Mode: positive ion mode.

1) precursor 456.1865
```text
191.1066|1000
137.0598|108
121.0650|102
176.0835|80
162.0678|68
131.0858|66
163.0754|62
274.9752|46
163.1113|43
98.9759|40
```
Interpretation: Best ion formula, uncertain: C21H30NO10+. Confidence 0.83. Energy setting: 27.5.
Peaks:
- 121.0650 = C8H9O+
- 131.0858 = C10H11+
- 137.0598 = C8H9O2+
- 163.0754 = C10H11O2+
- 163.1113 = C11H15O+
- 191.1066 = C12H15O2+

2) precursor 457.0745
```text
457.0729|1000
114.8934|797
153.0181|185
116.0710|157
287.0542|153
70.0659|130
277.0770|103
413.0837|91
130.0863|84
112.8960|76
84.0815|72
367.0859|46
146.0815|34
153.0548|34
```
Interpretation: Fragments with one fitting formula: 130.0863 C6H12NO2+, 116.0710 C5H10NO2+. Formula: undetermined. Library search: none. Energy setting: 27.5.

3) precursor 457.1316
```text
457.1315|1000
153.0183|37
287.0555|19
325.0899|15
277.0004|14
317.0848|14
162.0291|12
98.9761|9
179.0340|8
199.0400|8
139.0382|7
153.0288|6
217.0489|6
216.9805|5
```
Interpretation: Best ion formula, uncertain: C18H26NaO12+. Confidence 0.81. Energy setting: 27.5.
Ranked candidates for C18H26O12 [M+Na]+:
- Capparoside a, COc1cc(O)ccc1OC1OC(COC2OCC(O)C(O)C2O)C(O)C(O)C1O, p=5%
- COc1cc(OC2OC(CO)C(O)C(O)C2OC2OCC(O)(CO)C2O)ccc1O, p=4%
- COc1cc(OC2OC(COC3OCC(O)C(O)C3O)C(O)C(O)C2O)ccc1O, p=3%
- not listed, p=88%
Peaks:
- 139.0382 = C7H7O3+
- 153.0183 = C7H5O4+
- 162.0291 = C7H7NaO3+•
- 179.0340 = C9H7O4+
- 199.0400 = C12H7O3+
- 217.0489 = C12H9O4+
- 287.0555 = C15H11O6+ loss of C3H15NaO6
- 317.0848 = C11H18NaO9+ loss of C7H8O3
- 325.0899 = C13H18NaO8+ loss of C5H8O4
- 457.1315 = precursor

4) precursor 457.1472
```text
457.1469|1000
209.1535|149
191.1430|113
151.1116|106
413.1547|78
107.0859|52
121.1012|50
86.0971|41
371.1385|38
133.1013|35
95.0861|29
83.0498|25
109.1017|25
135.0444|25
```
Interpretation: Fragments with one fitting formula: 151.1116 C10H15O+, 133.1013 C10H13+, 121.1012 C9H13+, 109.1017 C8H13+, 107.0859 C8H11+, 95.0861 C7H11+. Formula: undetermined. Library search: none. Energy setting: 27.5.

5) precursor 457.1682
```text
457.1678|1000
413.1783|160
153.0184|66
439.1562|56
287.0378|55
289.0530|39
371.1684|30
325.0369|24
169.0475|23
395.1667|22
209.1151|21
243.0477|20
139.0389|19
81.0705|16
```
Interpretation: Best ion formula, uncertain: C19H30NaO11+. Confidence 0.58. Energy setting: 27.5.
Peaks:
- 81.0705 = C6H9+
- 139.0389 = C7H7O3+
- 153.0184 = C7H5O4+
- 169.0475 = C6H10NaO4+
- 209.1151 = C10H18NaO3+
- 243.0477 = C8H12NaO7+
- 287.0378 = C9H12NaO9+ loss of C10H18O2
- 289.0530 = C9H14NaO9+ loss of C10H16O2
- 371.1684 = C16H28NaO8+ loss of C3H2O3
- 395.1667 = C18H28NaO8+ loss of CH2O3
- 413.1783 = C18H30NaO9+ loss of CO2
- 457.1678 = precursor

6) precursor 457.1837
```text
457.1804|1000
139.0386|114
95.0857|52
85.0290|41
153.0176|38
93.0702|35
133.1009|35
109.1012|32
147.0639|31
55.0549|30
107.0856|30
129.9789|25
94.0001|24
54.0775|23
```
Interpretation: Fragments with one fitting formula: 139.0386 C7H7O3+, 133.1009 C10H13+, 109.1012 C8H13+, 107.0856 C8H11+, 95.0857 C7H11+, 93.0702 C7H9+, 85.0290 C4H5O2+. Formula: undetermined. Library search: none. Energy setting: 27.5.

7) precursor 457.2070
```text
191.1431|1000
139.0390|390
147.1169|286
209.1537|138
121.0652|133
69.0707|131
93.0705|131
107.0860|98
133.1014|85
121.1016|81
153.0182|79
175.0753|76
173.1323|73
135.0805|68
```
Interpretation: Ion C22H33O10+, likely [M+H]+ of C22H32O10; structure open. Confidence 0.89. Energy setting: 27.5.
Ranked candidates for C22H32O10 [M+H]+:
- CC1=CC(=O)CC(C)(C)C1C=CC(C)OC1OC(COC(=O)CC(=O)O)C(O)C(O)C1O (in silico), p=17%
- not listed, p=83%
Peaks:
- 69.0707 = C5H9+
- 93.0705 = C7H9+
- 107.0860 = C8H11+
- 121.0652 = C8H9O+
- 121.1016 = C9H13+
- 133.1014 = C10H13+
- 135.0805 = C9H11O+
- 139.0390 = C7H7O3+
- 147.1169 = C11H15+
- 153.0182 = C7H5O4+
- 173.1323 = C13H17+
- 175.0753 = C11H11O2+
- 191.1431 = C13H19O+
- 209.1537 = C13H21O2+

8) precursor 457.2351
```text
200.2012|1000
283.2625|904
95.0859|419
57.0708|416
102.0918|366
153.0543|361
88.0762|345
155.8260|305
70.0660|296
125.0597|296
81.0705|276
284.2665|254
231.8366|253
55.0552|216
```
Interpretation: Fragments with one fitting formula: 153.0543 C8H9O3+, 125.0597 C7H9O2+, 102.0918 C5H12NO+, 95.0859 C7H11+, 88.0762 C4H10NO+, 81.0705 C6H9+. Formula: undetermined. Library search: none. Energy setting: 27.5.

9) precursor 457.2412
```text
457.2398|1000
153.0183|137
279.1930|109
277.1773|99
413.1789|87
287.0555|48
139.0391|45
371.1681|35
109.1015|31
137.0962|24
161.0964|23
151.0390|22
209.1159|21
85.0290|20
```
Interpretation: Best ion formula, uncertain: C21H38NaO9+. Confidence 0.58. Energy setting: 27.5.
Peaks:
- 85.0290 = C4H5O2+
- 109.1015 = C8H13+
- 137.0962 = C9H13O+
- 139.0391 = C7H7O3+
- 151.0390 = C8H7O3+
- 153.0183 = C7H5O4+
- 161.0964 = C11H13O+
- 209.1159 = C10H18NaO3+
- 277.1773 = C15H26NaO3+ loss of C6H12O6
- 279.1930 = C15H28NaO3+ loss of C6H10O6
- 371.1681 = C16H28NaO8+ loss of C5H10O
- 413.1789 = C18H30NaO9+ loss of C3H8
- 457.2398 = precursor

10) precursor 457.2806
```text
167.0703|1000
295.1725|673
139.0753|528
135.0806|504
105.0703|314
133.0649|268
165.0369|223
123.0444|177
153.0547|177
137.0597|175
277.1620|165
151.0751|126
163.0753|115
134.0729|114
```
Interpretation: Fragments with one fitting formula: 153.0547 C8H9O3+, 135.0806 C9H11O+, 123.0444 C7H7O2+, 105.0703 C8H9+. Ranked ion formulas (unconfirmed): C25H45O3S2+ (91% of fragment height). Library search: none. Energy setting: 27.5.

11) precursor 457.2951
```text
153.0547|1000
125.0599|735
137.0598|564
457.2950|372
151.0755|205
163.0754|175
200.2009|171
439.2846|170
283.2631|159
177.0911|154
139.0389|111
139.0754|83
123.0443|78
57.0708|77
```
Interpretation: Ion C28H41O5+, likely [M+H]+ of C28H40O5; structure open. Confidence 0.85. Energy setting: 27.5.
Peaks:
- 57.0708 = C4H9+
- 123.0443 = C7H7O2+
- 125.0599 = C7H9O2+
- 137.0598 = C8H9O2+
- 139.0389 = C7H7O3+
- 139.0754 = C8H11O2+
- 151.0755 = C9H11O2+
- 153.0547 = C8H9O3+
- 163.0754 = C10H11O2+
- 177.0911 = C11H13O2+
- 283.2631 = C18H35O2+ loss of C10H6O3
- 439.2846 = C28H39O4+ loss of H2O
- 457.2950 = precursor

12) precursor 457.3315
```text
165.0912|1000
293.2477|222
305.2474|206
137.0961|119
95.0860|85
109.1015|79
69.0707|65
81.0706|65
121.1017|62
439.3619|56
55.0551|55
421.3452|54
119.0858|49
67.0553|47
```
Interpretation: Best ion formula, uncertain: C29H45O4+. Confidence 0.82. Energy setting: 27.5.
Ranked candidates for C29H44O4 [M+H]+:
- CC(=CCCC(C)=CCCC1(C)CCc2c(C)c(O)c(C)c(C)c2O1)CCC=C(CO)CO, p=27%
- CC(=CCCC1(C)CCc2c(C)c(O)c(C)c(C)c2O1)CCC=C(C)CCCC(C)C(=O)O (in silico), p=7%
- not listed, p=66%
Peaks:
- 55.0551 = C4H7+
- 69.0707 = C5H9+
- 81.0706 = C6H9+
- 95.0860 = C7H11+
- 109.1015 = C8H13+
- 119.0858 = C9H11+
- 121.1017 = C9H13+
- 137.0961 = C9H13O+
- 165.0912 = C10H13O2+
- 293.2477 = C19H33O2+ loss of C10H12O2
- 305.2474 = C20H33O2+ loss of C9H12O2

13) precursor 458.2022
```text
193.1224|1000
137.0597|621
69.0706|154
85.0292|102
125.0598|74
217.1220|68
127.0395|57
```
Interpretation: Best ion formula, uncertain: C21H32NO10+. Confidence 0.83. Energy setting: 27.5.
Peaks:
- 69.0706 = C5H9+
- 85.0292 = C4H5O2+
- 125.0598 = C7H9O2+
- 127.0395 = C6H7O3+
- 137.0597 = C8H9O2+
- 193.1224 = C12H17O2+
- 217.1220 = C14H17O2+

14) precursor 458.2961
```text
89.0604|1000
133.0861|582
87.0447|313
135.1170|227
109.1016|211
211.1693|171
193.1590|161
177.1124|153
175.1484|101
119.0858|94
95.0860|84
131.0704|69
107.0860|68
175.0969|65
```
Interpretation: Best ion formula, uncertain: C20H44NO10+. Confidence 0.70. Energy setting: 27.5.
Peaks:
- 87.0447 = C4H7O2+
- 89.0604 = C4H9O2+
- 95.0860 = C7H11+
- 107.0860 = C8H11+
- 109.1016 = C8H13+
- 119.0858 = C9H11+
- 131.0704 = C6H11O3+
- 133.0861 = C6H13O3+
- 135.1170 = C10H15+
- 175.0969 = C8H15O4+
- 175.1484 = C13H19+
- 177.1124 = C8H17O4+
- 193.1590 = C13H21O+
- 211.1693 = C13H23O2+

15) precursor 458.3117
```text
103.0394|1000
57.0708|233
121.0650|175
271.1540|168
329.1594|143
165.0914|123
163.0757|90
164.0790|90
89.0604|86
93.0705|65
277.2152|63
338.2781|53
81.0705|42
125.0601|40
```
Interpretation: Best ion formula, uncertain: C24H44NO7+. Confidence 0.71. Energy setting: 27.5.
Peaks:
- 57.0708 = C4H9+
- 81.0705 = C6H9+
- 93.0705 = C7H9+
- 103.0394 = C4H7O3+
- 121.0650 = C8H9O+
- 125.0601 = C7H9O2+
- 163.0757 = C10H11O2+
- 165.0914 = C10H13O2+
- 271.1540 = C14H23O5+ loss of C10H21NO2
- 329.1594 = C16H25O7+ loss of C8H19N

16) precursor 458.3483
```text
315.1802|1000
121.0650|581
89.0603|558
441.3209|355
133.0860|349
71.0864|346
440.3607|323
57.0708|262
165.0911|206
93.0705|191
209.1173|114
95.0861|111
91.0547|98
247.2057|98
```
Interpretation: [M+NH4]+ of C25H44O6; a weak lead is CCCCCCCCCc1ccc(OCCOCCOCCOCCOCCO)cc1 or something close to it. Confidence 0.51. Energy setting: 27.5.
Ranked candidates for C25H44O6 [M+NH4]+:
- CCCCCCC(C)(C)c1ccc(OCCOCCOCCOCCOCCO)cc1, p=28%
- CCCCCCCCCc1ccc(OCCOCCOCCOCCOCCO)cc1, p=14%
- not listed, p=58%
Peaks:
- 57.0708 = C4H9+
- 71.0864 = C5H11+
- 91.0547 = C7H7+
- 93.0705 = C7H9+
- 95.0861 = C7H11+
- 121.0650 = C8H9O+
- 165.0911 = C10H13O2+
- 209.1173 = C12H17O3+
- 247.2057 = C17H27O+
- 315.1802 = C16H27O6+ loss of C9H21N
- 441.3209 = C25H45O6+ loss of NH3

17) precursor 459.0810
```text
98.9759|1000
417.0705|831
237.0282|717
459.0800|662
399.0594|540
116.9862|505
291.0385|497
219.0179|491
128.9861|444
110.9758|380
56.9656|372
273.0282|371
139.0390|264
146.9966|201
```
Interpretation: Probably not a sample metabolite as such: calcium adduct ion, CaC17H23O12+. Confidence 0.80. Energy setting: 27.5.

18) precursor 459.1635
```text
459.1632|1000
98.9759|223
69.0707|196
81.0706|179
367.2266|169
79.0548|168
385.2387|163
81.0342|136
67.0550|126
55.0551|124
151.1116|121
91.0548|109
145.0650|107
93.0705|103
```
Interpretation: Fragments with one fitting formula: 151.1116 C10H15O+, 91.0548 C7H7+. Formula: undetermined. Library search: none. Energy setting: 27.5.

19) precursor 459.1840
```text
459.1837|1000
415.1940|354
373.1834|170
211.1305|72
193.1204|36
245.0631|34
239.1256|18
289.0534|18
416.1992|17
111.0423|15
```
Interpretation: Ion C19H32NaO11+, likely [M+Na]+ of C19H32O11; structure open. Confidence 0.85. Energy setting: 27.5.
Peaks:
- 111.0423 = C4H8NaO2+
- 193.1204 = C10H18NaO2+
- 211.1305 = C10H20NaO3+
- 239.1256 = C11H20NaO4+
- 245.0631 = C8H14NaO7+
- 289.0534 = C9H14NaO9+ loss of C10H18O2
- 373.1834 = C16H30NaO8+ loss of C3H2O3
- 415.1940 = C18H32NaO9+ loss of CO2
- 459.1837 = precursor

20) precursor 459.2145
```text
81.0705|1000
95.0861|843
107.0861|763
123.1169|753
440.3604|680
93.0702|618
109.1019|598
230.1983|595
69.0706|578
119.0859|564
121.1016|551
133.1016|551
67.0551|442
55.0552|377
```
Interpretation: Fragments with one fitting formula: 133.1016 C10H13+, 123.1169 C9H15+, 121.1016 C9H13+, 119.0859 C9H11+, 107.0861 C8H11+, 95.0861 C7H11+, 93.0702 C7H9+. Formula: undetermined. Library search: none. Energy setting: 27.5.

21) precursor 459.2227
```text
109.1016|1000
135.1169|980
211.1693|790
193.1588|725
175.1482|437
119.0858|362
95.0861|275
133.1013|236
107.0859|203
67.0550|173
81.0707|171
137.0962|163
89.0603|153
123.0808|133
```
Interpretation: [M+H]+ of C22H34O10; a weak lead is CC1=CC(=O)CC(C)(C)C1CCC(C)OC1OC(COC(=O)CC(=O)O)C(O)C(O)C1O or something close to it. Confidence 0.68. Energy setting: 27.5.
Ranked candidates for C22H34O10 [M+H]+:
- CC1=CC(=O)CC(C)(C)C1CCC(C)OC1OC(COC(=O)CC(=O)O)C(O)C(O)C1O, p=68%
- not listed, p=32%
Peaks:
- 67.0550 = C5H7+
- 81.0707 = C6H9+
- 89.0603 = C4H9O2+
- 95.0861 = C7H11+
- 107.0859 = C8H11+
- 109.1016 = C8H13+
- 119.0858 = C9H11+
- 123.0808 = C8H11O+
- 133.1013 = C10H13+
- 135.1169 = C10H15+
- 137.0962 = C9H13O+
- 175.1482 = C13H19+
- 193.1588 = C13H21O+
- 211.1693 = C13H23O2+

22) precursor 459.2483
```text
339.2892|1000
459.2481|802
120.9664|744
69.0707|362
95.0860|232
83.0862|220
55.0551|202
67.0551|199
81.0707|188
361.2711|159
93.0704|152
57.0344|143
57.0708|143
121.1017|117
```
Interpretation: Losses from the precursor: H3PO4 to 361.2711. Fragments with one fitting formula: 121.1017 C9H13+, 95.0860 C7H11+, 93.0704 C7H9+. Formula: undetermined. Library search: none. Energy setting: 27.5.

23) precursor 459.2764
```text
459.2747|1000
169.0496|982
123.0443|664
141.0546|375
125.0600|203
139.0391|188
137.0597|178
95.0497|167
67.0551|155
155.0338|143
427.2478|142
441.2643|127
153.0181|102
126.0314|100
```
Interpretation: Fragments with one fitting formula: 169.0496 C8H9O4+, 155.0338 C7H7O4+, 141.0546 C7H9O3+, 139.0391 C7H7O3+, 125.0600 C7H9O2+, 123.0443 C7H7O2+, 95.0497 C6H7O+. Formula: undetermined. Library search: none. Energy setting: 27.5.

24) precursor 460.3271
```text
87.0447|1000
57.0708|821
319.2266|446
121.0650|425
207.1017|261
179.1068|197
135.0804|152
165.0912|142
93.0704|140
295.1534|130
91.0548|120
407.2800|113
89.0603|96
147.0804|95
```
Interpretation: Ion C24H46NO7+, likely [M+NH4]+ of C24H42O7; structure open. Confidence 0.80. Energy setting: 27.5.
Peaks:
- 57.0708 = C4H9+
- 87.0447 = C4H7O2+
- 91.0548 = C7H7+
- 93.0704 = C7H9+
- 121.0650 = C8H9O+
- 135.0804 = C9H11O+
- 147.0804 = C10H11O+
- 165.0912 = C10H13O2+
- 179.1068 = C11H15O2+
- 207.1017 = C12H15O3+
- 407.2800 = C24H39O5+ loss of 2 H2O + NH3

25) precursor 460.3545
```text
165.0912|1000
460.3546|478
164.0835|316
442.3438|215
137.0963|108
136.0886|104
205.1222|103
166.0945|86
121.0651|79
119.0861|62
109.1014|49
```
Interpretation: Losses from the precursor: H2O to 442.3438. Ranked ion formulas (unconfirmed): C25H51NO4P+ (81% of fragment height); C27H46N3O3+ (78% of fragment height). If right, neutral C25H50NO4P, [M+H]+. Under C25H51NO4P+: peaks explained: 442.3438 C25H49NO3P+, 137.0963 C9H13O+, 121.0651 C8H9O+, 119.0861 C9H11+, 109.1014 C8H13+. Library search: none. Energy setting: 27.5.

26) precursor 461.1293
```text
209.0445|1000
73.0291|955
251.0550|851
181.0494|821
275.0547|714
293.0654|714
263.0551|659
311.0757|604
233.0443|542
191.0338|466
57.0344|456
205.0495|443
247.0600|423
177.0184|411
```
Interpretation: Formula: undetermined. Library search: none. Energy setting: 27.5.

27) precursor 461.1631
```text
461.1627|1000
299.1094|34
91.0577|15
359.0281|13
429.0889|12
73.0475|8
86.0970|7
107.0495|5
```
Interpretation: Losses from the precursor: C6H10O5 to 299.1094. Fragments with one fitting formula: 107.0495 C7H7O+, 86.0970 C5H12N+. Formula: undetermined. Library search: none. Energy setting: 27.5.

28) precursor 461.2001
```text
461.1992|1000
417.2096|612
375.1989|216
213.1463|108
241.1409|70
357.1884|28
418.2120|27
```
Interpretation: Best ion formula, uncertain: C19H34NaO11+. Confidence 0.67. Energy setting: 27.5.
Peaks:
- 213.1463 = C10H22NaO3+
- 241.1409 = C11H22NaO4+
- 357.1884 = C16H30NaO7+ loss of C3H4O4
- 375.1989 = C16H32NaO8+ loss of C3H2O3
- 417.2096 = C18H34NaO9+ loss of CO2
- 461.1992 = precursor

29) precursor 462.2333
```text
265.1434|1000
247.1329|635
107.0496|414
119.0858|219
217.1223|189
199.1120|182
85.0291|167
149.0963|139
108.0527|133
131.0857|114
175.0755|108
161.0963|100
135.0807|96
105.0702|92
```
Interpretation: [M+NH4]+ of C21H32O10; a weak lead is dihydrophaseic acid 4-O-glucoside, CC(C=CC1(O)C2(C)COC1(C)CC(OC1OC(CO)C(O)C(O)C1O)C2)=CC(=O)O or something close to it. Confidence 0.64. Energy setting: 27.5.
Ranked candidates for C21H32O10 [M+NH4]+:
- dihydrophaseic acid 4-O-glucoside, CC(C=CC1(O)C2(C)COC1(C)CC(OC1OC(CO)C(O)C(O)C1O)C2)=CC(=O)O, p=41%
- CC1C2(OC3OC(CO)C(O)C(O)C3O)CC34CC(=O)OC3(CC(O)C4C)C1(C)CO2, p=11%
- not listed, p=48%
Peaks:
- 85.0291 = C4H5O2+
- 105.0702 = C8H9+
- 107.0496 = C7H7O+
- 119.0858 = C9H11+
- 131.0857 = C10H11+
- 135.0807 = C9H11O+
- 149.0963 = C10H13O+
- 161.0963 = C11H13O+
- 175.0755 = C11H11O2+
- 199.1120 = C14H15O+
- 217.1223 = C14H17O2+
- 247.1329 = C15H19O3+
- 265.1434 = C15H21O4+ loss of C6H15NO6

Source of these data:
Study organism: Ardisia japonica
Acquired on: Q Exactive
Dataset: Reference metabolome of Ardisia japonica, several tissues, redundant spectra removed
